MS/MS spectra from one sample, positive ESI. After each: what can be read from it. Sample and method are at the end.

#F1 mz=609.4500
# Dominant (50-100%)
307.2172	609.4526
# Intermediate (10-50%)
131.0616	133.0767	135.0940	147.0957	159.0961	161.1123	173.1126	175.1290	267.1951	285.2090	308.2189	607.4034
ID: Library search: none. No confident formula. RT 481 s.

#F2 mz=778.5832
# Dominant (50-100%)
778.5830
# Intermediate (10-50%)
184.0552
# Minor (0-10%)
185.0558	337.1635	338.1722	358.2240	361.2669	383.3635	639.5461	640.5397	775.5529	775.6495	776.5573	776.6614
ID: Ion formula probably C43H81NNaO9+. Another ion of the same compound would help confirm this. RT 593 s.

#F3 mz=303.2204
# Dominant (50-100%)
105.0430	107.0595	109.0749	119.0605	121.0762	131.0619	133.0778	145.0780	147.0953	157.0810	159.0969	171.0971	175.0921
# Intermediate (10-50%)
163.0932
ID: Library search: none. No confident formula. RT 483 s.

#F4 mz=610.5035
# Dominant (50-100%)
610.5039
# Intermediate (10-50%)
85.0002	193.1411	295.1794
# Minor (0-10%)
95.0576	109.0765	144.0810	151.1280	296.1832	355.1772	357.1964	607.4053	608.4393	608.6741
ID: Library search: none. No confident formula. Fragments with one fitting formula: 144.0810 C10H10N+, 109.0765 C6H9N2+. RT 536 s.

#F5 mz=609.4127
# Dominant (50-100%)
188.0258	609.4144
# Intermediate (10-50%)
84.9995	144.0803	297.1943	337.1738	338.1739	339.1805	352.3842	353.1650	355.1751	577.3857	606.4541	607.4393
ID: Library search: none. No confident formula. Neutral losses: CH4O to 577.3857. Fragments with one fitting formula: 144.0803 C10H10N+. RT 585 s.

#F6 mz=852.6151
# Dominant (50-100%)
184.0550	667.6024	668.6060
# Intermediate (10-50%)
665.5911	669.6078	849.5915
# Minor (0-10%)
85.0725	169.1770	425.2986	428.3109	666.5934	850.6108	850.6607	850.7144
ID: Ion formula probably C48H87NO9P+. RT 497 s.

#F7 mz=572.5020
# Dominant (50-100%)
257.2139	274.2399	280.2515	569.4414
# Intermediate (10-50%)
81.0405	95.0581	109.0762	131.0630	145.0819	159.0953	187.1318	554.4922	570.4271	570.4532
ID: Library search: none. No confident formula. Fragments with one fitting formula: 109.0762 C6H9N2+. RT 603 s.

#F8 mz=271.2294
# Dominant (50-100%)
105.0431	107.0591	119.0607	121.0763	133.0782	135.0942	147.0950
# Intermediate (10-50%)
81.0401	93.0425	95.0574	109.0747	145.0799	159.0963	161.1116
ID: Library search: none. No confident formula. RT 498 s.

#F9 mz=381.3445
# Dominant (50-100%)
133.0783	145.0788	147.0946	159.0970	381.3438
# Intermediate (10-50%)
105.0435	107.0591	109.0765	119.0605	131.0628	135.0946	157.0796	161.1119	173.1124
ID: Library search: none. No confident formula. Fragments with one fitting formula: 119.0605 C7H7N2+, 109.0765 C6H9N2+. RT 503 s.

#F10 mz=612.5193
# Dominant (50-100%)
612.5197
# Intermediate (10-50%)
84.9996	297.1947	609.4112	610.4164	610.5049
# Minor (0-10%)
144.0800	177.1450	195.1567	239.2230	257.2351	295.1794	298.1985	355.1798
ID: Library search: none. No confident formula. RT 545 s.

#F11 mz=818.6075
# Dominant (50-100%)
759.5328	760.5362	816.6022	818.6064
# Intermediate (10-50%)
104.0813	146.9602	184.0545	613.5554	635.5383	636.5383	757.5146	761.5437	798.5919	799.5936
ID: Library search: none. No confident formula. Neutral losses: C3H9N to 759.5328. Fragments with one fitting formula: 104.0813 C3H10N3O+. RT 540 s.

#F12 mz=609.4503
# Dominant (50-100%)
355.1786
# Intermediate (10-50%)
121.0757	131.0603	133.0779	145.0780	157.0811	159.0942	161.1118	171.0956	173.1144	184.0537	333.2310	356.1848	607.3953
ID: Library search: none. No confident formula. Fragments with one fitting formula: 131.0603 C8H7N2+. RT 523 s.

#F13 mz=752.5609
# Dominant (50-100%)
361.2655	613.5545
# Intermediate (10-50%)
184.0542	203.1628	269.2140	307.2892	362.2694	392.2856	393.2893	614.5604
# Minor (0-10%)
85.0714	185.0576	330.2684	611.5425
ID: A weak lead: PE O-38:5, C43H78NO7P, [M+H]+. A better scan would help confirm this. RT 502 s.
Peak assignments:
- 613.5545 = C41H73O3+
- 269.2140 = C19H27N+•

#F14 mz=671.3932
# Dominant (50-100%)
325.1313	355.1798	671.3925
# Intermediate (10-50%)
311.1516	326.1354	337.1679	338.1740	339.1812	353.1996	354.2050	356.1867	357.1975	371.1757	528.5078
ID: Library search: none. Ranked ion formulas (unconfirmed): C37H55N2O9+ 0.09. RT 471 s.

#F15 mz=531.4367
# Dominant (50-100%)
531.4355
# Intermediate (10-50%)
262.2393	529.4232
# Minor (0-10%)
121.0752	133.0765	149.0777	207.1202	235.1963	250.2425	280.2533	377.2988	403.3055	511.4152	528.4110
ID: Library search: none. Ranked ion formulas (unconfirmed): C29H59N2O6+ 0.09. RT 612 s.

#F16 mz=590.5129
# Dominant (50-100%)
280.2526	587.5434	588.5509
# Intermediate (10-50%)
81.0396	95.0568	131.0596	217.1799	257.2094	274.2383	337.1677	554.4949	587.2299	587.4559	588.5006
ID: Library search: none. No confident formula. RT 604 s.

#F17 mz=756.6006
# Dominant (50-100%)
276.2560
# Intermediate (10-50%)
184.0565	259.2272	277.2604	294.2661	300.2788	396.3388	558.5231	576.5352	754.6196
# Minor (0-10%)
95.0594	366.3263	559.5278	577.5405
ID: Ion formula probably C43H82NO9+. A better scan would help confirm this. RT 593 s.

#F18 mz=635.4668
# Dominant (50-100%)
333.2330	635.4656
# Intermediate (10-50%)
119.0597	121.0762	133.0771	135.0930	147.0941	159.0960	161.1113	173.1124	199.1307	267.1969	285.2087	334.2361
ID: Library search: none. No confident formula. RT 492 s.

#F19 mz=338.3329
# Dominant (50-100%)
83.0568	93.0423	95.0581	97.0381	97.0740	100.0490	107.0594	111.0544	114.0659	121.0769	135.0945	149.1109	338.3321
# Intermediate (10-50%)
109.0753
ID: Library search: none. No confident formula. Fragments with one fitting formula: 114.0659 C4H8N3O+. RT 524 s.

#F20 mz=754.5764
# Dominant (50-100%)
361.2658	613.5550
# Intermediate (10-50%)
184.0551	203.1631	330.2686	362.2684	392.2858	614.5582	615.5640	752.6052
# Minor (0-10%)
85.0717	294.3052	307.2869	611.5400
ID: Ion formula probably C43H81NO7P+. RT 512 s.
Peak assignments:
- 613.5550 = C41H73O3+
- 611.5400 = C41H71O3+

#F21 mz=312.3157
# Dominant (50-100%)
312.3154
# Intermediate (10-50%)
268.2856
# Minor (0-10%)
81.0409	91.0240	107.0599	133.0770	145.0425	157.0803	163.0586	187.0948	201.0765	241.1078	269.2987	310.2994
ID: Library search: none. No confident formula. Fragments with one fitting formula: 107.0599 C6H7N2+. RT 544 s.

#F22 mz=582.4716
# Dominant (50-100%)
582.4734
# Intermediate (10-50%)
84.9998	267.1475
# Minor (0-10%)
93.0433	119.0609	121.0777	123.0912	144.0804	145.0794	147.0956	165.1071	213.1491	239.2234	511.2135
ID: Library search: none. No confident formula. Fragments with one fitting formula: 144.0804 C10H10N+, 123.0912 C7H11N2+, 119.0609 C7H7N2+. RT 484 s.

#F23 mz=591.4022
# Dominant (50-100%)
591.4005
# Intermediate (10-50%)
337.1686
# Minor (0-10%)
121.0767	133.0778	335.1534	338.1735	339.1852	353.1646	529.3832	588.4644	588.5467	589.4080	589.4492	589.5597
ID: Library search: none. No confident formula. RT 595 s.

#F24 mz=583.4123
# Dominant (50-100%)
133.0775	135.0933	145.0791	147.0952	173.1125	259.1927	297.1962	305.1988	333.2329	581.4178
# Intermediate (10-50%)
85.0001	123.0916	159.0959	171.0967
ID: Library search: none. No confident formula. Fragments with one fitting formula: 123.0916 C7H11N2+. RT 491 s.

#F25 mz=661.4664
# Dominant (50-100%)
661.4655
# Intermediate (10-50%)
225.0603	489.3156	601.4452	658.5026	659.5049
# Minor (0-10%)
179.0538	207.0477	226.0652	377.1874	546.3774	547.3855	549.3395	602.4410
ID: Ion formula probably C37H66NaO8+. RT 614 s.

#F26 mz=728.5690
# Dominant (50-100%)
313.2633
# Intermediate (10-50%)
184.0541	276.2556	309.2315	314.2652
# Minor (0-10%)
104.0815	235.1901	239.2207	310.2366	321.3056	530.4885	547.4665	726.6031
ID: Ion formula probably C41H78NO9+. A better scan would help confirm this. RT 556 s.

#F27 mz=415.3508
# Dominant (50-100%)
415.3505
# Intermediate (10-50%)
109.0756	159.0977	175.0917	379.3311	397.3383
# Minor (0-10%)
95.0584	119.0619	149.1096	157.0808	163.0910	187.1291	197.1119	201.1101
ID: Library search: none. No confident formula. Neutral losses: H2O to 397.3383. Fragments with one fitting formula: 109.0756 C6H9N2+. RT 518 s.

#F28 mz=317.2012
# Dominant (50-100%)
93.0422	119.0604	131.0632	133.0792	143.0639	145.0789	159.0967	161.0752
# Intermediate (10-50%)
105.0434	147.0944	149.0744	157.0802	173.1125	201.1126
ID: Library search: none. Ranked ion formulas (unconfirmed): C14H29N4O2S+ 0.32. Fragments with one fitting formula: 119.0604 C7H7N2+. RT 472 s.

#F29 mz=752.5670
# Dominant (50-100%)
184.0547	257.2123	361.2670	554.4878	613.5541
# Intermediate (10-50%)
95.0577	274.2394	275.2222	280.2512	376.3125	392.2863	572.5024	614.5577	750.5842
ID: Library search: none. No confident formula. Neutral losses: C6H12O6 to 572.5024. RT 563 s.

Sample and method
Sample origin: Sarcophyton glaucum
Instrument: maXis
Sample: latitude and longitude as deposited: 7.70 N, 134.56 E; extract: dichloromethane-methanol (1:1); method: C18 reverse phase, ESI positive, maXis; genotype: clade D; material: soft coral tissue, dried
Study: Sarcophyton coral samples from Palau
